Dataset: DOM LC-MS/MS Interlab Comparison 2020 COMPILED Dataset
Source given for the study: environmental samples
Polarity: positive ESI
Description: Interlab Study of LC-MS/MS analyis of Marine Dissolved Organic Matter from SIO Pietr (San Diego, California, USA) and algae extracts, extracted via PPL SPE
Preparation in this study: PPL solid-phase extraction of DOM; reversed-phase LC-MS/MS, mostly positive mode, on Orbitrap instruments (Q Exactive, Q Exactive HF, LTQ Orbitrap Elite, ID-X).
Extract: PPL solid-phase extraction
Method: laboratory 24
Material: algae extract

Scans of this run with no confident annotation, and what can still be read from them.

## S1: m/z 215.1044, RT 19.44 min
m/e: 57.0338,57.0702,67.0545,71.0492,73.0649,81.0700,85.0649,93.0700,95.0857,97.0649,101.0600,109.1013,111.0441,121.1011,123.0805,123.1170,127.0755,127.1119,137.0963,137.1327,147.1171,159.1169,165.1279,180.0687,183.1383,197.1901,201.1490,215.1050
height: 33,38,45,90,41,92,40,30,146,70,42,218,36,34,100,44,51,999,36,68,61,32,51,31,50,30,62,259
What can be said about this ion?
By mass alone: 147.1171 C11H15+, 127.1119 C8H15O+, 127.0755 C7H11O2+, 123.0805 C8H11O+, 109.1013 C8H13+, 97.0649 C6H9O+, 95.0857 C7H11+, 81.0700 C6H9+, 71.0492 C4H7O+.

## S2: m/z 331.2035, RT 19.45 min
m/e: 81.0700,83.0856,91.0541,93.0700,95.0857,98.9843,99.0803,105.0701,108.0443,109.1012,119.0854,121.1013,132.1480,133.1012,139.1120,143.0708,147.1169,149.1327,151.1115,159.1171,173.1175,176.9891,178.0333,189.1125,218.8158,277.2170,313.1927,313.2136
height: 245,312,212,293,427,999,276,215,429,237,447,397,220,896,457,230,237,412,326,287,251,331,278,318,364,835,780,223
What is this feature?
Precursor loses H2O to 313.1927. By mass alone: 173.1175 C9H17O3+, 159.1171 C12H15+, 151.1115 C10H15O+, 149.1327 C11H17+, 147.1169 C11H15+, 143.0708 C7H11O3+, 139.1120 C9H15O+, 133.1012 C10H13+, 119.0854 C9H11+, 109.1012 C8H13+, 108.0443 C6H6NO+, 105.0701 C8H9+, 99.0803 C6H11O+, 95.0857 C7H11+, 93.0700 C7H9+, 91.0541 C7H7+, 83.0856 C6H11+, 81.0700 C6H9+. Often a marker: 91.0541 (benzyl or tropylium); isomers are possible.

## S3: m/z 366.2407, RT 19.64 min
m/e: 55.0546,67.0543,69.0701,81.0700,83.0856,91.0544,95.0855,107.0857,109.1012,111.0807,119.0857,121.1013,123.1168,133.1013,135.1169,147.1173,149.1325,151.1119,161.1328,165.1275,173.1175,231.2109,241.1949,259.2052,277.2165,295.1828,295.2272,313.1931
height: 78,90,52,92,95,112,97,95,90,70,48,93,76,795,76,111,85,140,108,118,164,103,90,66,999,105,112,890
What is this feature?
Best ion formula, uncertain: C18H37ClNO4+. Estimated probability 0.74.
Assigned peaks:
55.0546: C4H7+
67.0543: C5H7+
69.0701: C5H9+
81.0700: C6H9+
83.0856: C6H11+
91.0544: C7H7+
95.0855: C7H11+
107.0857: C8H11+
109.1012: C8H13+
111.0807: C7H11O+
119.0857: C9H11+
123.1168: C9H15+
133.1013: C10H13+
135.1169: C10H15+
147.1173: C11H15+
149.1325: C11H17+
151.1119: C10H15O+
161.1328: C12H17+
165.1275: C11H17O+
173.1175: C9H17O3+
231.2109: C17H27+
295.1828: C18H28ClO+ (loss of H9NO3)
313.1931: C18H30ClO2+ (loss of 2 H2O + NH3)

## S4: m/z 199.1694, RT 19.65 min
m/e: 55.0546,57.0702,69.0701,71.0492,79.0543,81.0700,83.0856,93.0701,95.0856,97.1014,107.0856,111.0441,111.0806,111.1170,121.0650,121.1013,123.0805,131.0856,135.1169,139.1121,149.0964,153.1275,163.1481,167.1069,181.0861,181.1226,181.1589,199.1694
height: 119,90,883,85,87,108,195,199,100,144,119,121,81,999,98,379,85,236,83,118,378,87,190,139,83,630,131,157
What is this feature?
C12H23O2+; most likely C12H22O2 as [M+H]+. No structure assigned. Estimated probability 0.88.
Possible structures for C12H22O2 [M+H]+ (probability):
5-Dodecanolide, CCCCCCCC1CCCC(=O)O1: 25%
7-Hexyloxepan-2-one, CCCCCCC1CCCCC(=O)O1: 13%
5,5-dibutyloxolan-2-one, CCCCC1(CCCC)CCC(=O)O1: 5%
3-Heptyldihydro-5-methyl-2(3H)-furanone, CCCCCCCC1CC(C)OC1=O: 4%
other: 53%
Assigned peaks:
55.0546: C4H7+
57.0702: C4H9+
69.0701: C5H9+
71.0492: C4H7O+
79.0543: C6H7+
81.0700: C6H9+
83.0856: C6H11+
93.0701: C7H9+
95.0856: C7H11+
97.1014: C7H13+
107.0856: C8H11+ (loss of C4H12O2)
111.0806: C7H11O+ (loss of C5H12O)
111.1170: C8H15+ (loss of C4H8O2)
135.1169: C10H15+ (loss of C2H8O2)
139.1121: C9H15O+ (loss of C3H8O)
153.1275: C10H17O+ (loss of C2H6O)
163.1481: C12H19+ (loss of 2 H2O)
181.1589: C12H21O+ (loss of H2O)
199.1694: C12H23O2+ precursor

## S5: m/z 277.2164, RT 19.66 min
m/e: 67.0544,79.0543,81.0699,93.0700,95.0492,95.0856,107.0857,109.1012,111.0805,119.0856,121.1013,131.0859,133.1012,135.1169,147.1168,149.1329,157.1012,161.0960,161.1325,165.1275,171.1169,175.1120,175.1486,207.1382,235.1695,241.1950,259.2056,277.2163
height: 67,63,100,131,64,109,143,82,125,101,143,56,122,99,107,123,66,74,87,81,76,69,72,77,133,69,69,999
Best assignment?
Composition C18H29O2+; not identified further. A better scan would help confirm this. Estimated probability 0.98.
Assigned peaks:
67.0544: C5H7+
79.0543: C6H7+
81.0699: C6H9+
93.0700: C7H9+
95.0492: C6H7O+
95.0856: C7H11+
107.0857: C8H11+
109.1012: C8H13+
111.0805: C7H11O+
119.0856: C9H11+
131.0859: C10H11+
133.1012: C10H13+
135.1169: C10H15+
147.1168: C11H15+
149.1329: C11H17+
161.0960: C11H13O+
161.1325: C12H17+
165.1275: C11H17O+
175.1120: C12H15O+
175.1486: C13H19+
207.1382: C13H19O2+ (loss of C5H10)
235.1695: C15H23O2+ (loss of C3H6)
241.1950: C18H25+ (loss of 2 H2O)
259.2056: C18H27O+ (loss of H2O)
277.2163: C18H29O2+ precursor

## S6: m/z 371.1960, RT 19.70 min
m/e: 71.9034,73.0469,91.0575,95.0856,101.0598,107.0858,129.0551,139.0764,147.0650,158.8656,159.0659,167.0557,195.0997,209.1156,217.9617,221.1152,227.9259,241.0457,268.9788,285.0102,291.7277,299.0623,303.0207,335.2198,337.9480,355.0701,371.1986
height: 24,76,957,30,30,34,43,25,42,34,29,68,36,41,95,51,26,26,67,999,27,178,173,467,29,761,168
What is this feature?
Likely siloxane background ion. Estimated probability 0.95.

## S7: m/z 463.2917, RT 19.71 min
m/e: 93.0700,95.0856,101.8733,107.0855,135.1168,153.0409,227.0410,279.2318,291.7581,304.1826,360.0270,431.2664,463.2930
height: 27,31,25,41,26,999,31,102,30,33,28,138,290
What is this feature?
Best ion formula, uncertain: C24H39N4O5+. Estimated probability 0.51.
Assigned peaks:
107.0855: C8H11+
153.0409: C5H5N4O2+
279.2318: C18H31O2+
431.2664: C23H35N4O4+ (loss of CH4O)
463.2930: C24H39N4O5+ precursor

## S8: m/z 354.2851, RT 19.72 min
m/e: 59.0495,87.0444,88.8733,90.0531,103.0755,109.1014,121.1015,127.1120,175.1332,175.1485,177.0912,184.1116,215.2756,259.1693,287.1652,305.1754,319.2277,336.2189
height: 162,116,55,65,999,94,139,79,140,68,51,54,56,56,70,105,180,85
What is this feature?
Best ion formula, uncertain: C17H40NO6+. This spectrum alone may not be enough to confirm it. Estimated probability 0.58.
Possible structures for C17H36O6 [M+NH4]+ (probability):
CCOCC(C)OCC(C)OCC(C)OCC(C)OCC(C)O: 10%
CCOC(C)COC(C)COC(C)COC(C)COC(C)CO: 8%
other: 82%
Assigned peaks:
59.0495: C3H7O+
87.0444: C4H7O2+
103.0755: C5H11O2+
109.1014: C8H13+
127.1120: C8H15O+
175.1332: C9H19O3+
175.1485: C13H19+

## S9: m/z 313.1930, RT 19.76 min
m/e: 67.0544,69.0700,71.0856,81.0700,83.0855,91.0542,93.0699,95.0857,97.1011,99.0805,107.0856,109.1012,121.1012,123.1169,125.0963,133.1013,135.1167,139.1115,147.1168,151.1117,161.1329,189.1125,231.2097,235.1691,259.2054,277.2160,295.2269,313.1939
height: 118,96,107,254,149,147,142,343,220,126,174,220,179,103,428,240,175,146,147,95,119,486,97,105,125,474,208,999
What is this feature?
Precursor loses HCl to 277.2160. By mass alone: 161.1329 C12H17+, 151.1117 C10H15O+, 147.1168 C11H15+, 139.1115 C9H15O+, 135.1167 C10H15+, 133.1013 C10H13+, 125.0963 C8H13O+, 123.1169 C9H15+, 109.1012 C8H13+, 107.0856 C8H11+, 99.0805 C6H11O+, 97.1011 C7H13+, 95.0857 C7H11+, 93.0699 C7H9+, 91.0542 C7H7+, 83.0855 C6H11+, 81.0700 C6H9+, 71.0856 C5H11+, 69.0700 C5H9+, 67.0544 C5H7+. Often a marker: 91.0542 (benzyl or tropylium); isomers are possible.

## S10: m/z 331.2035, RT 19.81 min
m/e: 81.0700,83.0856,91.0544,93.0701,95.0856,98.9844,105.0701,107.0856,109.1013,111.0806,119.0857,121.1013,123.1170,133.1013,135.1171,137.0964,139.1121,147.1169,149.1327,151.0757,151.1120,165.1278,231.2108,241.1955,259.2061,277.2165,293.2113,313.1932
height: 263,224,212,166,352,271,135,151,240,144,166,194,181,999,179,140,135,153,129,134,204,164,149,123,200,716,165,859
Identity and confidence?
Precursor loses H2O to 313.1932. By mass alone: 165.1278 C11H17O+, 151.1120 C10H15O+, 151.0757 C9H11O2+, 149.1327 C11H17+, 147.1169 C11H15+, 139.1121 C9H15O+, 137.0964 C9H13O+, 135.1171 C10H15+, 133.1013 C10H13+, 123.1170 C9H15+, 119.0857 C9H11+, 111.0806 C7H11O+, 109.1013 C8H13+, 107.0856 C8H11+, 105.0701 C8H9+, 95.0856 C7H11+, 93.0701 C7H9+, 91.0544 C7H7+, 83.0856 C6H11+, 81.0700 C6H9+. Often a marker: 91.0544 (benzyl or tropylium); isomers are possible. Candidate ion formulas, none certain: C19H32KO2+ (96% of fragment height). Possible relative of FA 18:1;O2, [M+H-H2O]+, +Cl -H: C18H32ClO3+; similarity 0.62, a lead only.

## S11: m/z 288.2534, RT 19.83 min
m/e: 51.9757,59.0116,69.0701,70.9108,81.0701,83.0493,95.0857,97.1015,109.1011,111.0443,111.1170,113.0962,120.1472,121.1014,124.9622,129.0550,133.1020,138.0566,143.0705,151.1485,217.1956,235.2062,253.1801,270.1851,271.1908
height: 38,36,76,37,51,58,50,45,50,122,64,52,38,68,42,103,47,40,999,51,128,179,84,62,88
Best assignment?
C16H34NO3+; most likely C16H30O3 as [M+NH4]+. No structure assigned. Estimated probability 0.72.
Assigned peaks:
69.0701: C5H9+
81.0701: C6H9+
83.0493: C5H7O+
95.0857: C7H11+
97.1015: C7H13+
109.1011: C8H13+
111.0443: C6H7O2+
111.1170: C8H15+
113.0962: C7H13O+
129.0550: C6H9O3+
133.1020: C10H13+
143.0705: C7H11O3+
151.1485: C11H19+
217.1956: C16H25+ (loss of H9NO3)
235.2062: C16H27O+ (loss of 2 H2O + NH3)

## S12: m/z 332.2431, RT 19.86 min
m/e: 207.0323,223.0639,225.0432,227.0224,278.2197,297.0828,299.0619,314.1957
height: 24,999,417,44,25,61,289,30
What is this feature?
Likely siloxane background ion. Estimated probability 0.95.

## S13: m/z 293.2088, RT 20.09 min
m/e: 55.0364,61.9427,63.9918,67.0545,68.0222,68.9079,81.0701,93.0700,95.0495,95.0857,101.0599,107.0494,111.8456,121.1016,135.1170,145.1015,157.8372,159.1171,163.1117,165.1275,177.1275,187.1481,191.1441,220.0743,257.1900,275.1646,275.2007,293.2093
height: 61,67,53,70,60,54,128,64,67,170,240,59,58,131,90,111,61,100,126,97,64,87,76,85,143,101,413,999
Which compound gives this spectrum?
By mass alone: 101.0599 C5H9O2+, 95.0857 C7H11+, 93.0700 C7H9+, 81.0701 C6H9+, 67.0545 C5H7+.

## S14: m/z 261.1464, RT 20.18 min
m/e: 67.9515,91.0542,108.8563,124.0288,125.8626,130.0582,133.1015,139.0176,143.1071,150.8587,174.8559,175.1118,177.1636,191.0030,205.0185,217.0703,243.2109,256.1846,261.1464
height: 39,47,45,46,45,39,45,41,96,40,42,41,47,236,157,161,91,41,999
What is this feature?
Composition C14H22NaO3+; not identified further. Another ion of the same compound would help confirm this.

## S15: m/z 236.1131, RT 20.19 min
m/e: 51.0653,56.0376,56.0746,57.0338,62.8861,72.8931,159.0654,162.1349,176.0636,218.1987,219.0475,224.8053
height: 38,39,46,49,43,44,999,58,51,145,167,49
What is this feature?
Composition C9H18NO6+; not identified further. A better scan would help confirm this. Estimated probability 0.93.
Possible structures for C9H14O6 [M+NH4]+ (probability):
triacetin, CC(=O)OCC(COC(C)=O)OC(C)=O: 34%
other: 66%
Assigned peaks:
57.0338: C3H5O+
159.0654: C7H11O4+ (loss of C2H7NO2)

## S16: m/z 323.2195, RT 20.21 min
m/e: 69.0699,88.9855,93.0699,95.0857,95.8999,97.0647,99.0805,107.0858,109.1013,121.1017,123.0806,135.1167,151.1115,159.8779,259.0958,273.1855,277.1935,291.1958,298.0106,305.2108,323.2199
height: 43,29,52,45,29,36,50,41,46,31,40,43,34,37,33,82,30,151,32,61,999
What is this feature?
Best ion formula, uncertain: C17H32NaO4+. Another ion of the same compound would help confirm this. Estimated probability 0.74.
Assigned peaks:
69.0699: C5H9+
88.9855: H2NaO4+
93.0699: C7H9+
95.0857: C7H11+
97.0647: C6H9O+
99.0805: C6H11O+
107.0858: C8H11+
109.1013: C8H13+
123.0806: C8H11O+
135.1167: C10H15+
151.1115: C10H15O+
323.2199: C17H32NaO4+ precursor

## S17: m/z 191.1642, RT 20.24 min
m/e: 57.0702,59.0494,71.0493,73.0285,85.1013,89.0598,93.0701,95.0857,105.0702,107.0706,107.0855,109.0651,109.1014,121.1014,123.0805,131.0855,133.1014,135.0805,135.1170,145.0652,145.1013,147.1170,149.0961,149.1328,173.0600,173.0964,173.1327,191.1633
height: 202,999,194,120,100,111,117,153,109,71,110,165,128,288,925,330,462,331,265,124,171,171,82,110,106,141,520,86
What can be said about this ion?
C10H23O3+; most likely C10H22O3 as [M+H]+. No structure assigned.

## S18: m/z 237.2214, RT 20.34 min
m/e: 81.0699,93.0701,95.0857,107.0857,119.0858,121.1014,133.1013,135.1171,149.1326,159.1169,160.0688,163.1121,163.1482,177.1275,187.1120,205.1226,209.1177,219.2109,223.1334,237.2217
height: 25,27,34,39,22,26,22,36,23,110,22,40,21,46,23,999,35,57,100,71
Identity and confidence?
Best ion formula, uncertain: C16H29O+. Some main peaks are unassigned, so the spectrum may be mixed.

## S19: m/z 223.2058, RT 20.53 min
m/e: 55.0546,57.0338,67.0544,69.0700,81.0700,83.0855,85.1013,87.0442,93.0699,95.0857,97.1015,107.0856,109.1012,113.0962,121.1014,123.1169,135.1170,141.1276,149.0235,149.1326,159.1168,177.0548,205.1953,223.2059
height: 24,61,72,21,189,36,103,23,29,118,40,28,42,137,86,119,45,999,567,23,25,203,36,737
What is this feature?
C15H27O+; most likely C15H26O as [M+H]+. No structure assigned. Estimated probability 0.88.
Possible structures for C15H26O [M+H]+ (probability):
CCCCCCC(=O)C=CC1CCCCC1 (in silico): 7%
pentadeca-12,14-dien-7-one, C=CC=CCCCCC(=O)CCCCCC: 4%
other: 89%
Assigned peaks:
57.0338: C3H5O+
67.0544: C5H7+
81.0700: C6H9+
85.1013: C6H13+
95.0857: C7H11+
97.1015: C7H13+
109.1012: C8H13+
113.0962: C7H13O+
123.1169: C9H15+
135.1170: C10H15+ (loss of C5H12O)
141.1276: C9H17O+ (loss of C6H10)
223.2059: C15H27O+ precursor
